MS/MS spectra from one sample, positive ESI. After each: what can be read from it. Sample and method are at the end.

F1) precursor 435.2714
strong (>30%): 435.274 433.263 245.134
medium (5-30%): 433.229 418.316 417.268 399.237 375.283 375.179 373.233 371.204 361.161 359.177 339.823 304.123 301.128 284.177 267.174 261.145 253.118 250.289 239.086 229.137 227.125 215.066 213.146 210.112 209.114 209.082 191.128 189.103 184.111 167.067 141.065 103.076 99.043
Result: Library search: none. No formula scored well. By mass alone: 141.065 C6H9N2O2+, 103.076 C5H11O2+. Retention time: 4.8 min.

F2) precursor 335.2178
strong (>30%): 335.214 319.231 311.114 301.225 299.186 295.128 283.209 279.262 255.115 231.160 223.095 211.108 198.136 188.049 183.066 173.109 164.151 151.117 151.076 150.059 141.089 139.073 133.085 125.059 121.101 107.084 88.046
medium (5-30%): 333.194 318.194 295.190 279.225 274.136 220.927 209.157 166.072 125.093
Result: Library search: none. No formula scored well. By mass alone: 121.101 C9H13+. Retention time: 4.9 min.

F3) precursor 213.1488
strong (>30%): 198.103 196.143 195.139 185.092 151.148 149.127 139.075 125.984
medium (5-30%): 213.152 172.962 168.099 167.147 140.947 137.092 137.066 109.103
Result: Ion formula C12H21O3+; adduct and structure open. Much of the strong signal is not assigned to this ion. Retention time: 5.1 min.

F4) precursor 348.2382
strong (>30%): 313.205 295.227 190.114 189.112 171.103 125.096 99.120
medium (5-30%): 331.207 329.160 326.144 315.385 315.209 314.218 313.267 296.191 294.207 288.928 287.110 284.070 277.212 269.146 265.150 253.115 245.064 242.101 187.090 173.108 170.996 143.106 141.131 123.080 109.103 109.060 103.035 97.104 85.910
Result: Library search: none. No formula scored well. Mass differences fit 3 H2O to 294.207. By mass alone: 173.108 C11H13N2+, 125.096 C8H13O+. Retention time: 4.9 min.

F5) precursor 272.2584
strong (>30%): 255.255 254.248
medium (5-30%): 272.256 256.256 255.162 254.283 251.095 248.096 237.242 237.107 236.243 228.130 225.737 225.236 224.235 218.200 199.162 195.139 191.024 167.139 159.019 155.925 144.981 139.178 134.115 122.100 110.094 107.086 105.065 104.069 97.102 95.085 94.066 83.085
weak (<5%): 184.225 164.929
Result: Likely formula C16H33NO2 ([M+H]+, ion C16H34NO2+). (p = 0.72). Retention time: 5.1 min.
Fragment ions: 83.085 C6H11+; 95.085 C7H11+; 97.102 C7H13+; 107.086 C8H11+; 254.248 C16H32NO+ (H2O lost); 272.256 precursor

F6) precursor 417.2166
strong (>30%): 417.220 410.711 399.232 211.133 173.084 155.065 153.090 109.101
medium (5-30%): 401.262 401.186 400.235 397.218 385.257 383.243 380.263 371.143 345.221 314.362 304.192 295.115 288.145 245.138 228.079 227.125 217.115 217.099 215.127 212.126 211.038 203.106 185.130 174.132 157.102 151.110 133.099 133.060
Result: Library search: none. No formula scored well. By mass alone: 157.102 C12H13+, 109.101 C8H13+. Retention time: 4.7 min.

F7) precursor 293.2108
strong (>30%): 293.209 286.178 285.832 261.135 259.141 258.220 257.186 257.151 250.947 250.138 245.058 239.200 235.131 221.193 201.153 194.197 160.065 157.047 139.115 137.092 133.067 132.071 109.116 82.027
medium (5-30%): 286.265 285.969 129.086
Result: Ion formula probably C18H29O3+. This scan alone may not settle the call. Much of the strong signal is not assigned to this ion. Retention time: 5.1 min.

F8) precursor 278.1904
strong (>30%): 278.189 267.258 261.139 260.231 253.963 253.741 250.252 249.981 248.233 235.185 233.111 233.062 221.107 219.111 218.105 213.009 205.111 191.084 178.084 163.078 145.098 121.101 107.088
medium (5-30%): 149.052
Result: Ion formula probably C20H24N+. This scan alone may not settle the call. Much of the strong signal is not assigned to this ion. Retention time: 5.0 min.

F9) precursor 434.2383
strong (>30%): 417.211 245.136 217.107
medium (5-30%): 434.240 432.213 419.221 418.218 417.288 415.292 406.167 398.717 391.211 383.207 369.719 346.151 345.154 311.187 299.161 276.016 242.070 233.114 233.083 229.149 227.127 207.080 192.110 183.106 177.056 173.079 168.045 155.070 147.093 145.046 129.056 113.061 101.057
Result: Ion formula C20H36NO9+; adduct and structure open. This scan alone may not settle the call. Retention time: 4.7 min.

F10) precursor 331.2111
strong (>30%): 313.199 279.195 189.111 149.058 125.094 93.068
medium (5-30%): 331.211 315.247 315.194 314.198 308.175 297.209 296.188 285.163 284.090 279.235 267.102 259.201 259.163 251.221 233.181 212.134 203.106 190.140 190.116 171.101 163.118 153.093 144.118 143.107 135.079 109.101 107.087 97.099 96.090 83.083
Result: Ion formula C17H31O6+; adduct and structure open. This scan alone may not settle the call. Much of the strong signal is not assigned to this ion. Retention time: 4.9 min.

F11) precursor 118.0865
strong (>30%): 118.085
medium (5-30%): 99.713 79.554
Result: Ion formula probably C5H12NO2+. This ion alone may not settle the call. Retention time: 5.1 min.

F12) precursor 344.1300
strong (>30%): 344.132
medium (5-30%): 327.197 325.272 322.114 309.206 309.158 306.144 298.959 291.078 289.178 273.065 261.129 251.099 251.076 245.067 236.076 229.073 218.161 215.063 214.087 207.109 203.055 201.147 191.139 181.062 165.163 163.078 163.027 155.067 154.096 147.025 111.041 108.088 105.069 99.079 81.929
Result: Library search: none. No formula scored well. By mass alone: 105.069 C8H9+. Retention time: 5.0 min.

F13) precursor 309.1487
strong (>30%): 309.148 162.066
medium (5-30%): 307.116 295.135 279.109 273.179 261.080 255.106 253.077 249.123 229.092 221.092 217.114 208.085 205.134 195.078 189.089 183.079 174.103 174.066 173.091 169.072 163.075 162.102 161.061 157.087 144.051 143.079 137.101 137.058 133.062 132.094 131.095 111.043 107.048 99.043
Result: Ion formula probably C20H21O3+. This scan alone may not settle the call. Much of the strong signal is not assigned to this ion. Retention time: 5.0 min.

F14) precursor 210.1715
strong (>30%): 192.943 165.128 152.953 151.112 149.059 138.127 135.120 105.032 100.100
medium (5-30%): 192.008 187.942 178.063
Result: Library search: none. No formula scored well. By mass alone: 165.128 C11H17O+, 151.112 C10H15O+, 138.127 C9H16N+. Retention time: 4.8 min.

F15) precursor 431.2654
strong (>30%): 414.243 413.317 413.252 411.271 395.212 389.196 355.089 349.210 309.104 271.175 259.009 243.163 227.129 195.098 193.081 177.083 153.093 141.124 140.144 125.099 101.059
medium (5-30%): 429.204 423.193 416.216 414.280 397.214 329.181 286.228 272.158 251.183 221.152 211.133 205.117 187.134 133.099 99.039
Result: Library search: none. No formula scored well. By mass alone: 140.144 C9H18N+. Retention time: 4.9 min.

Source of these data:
Organism: Homo sapiens
MS platform: maXis
Material: skin swab
Clinical group: psoriasis
Extract: ethanol-water (1:1)
Method: C18 reverse phase, ESI positive, maXis
Title: Metabolites of psoriasis vs healthy skin Pilot study
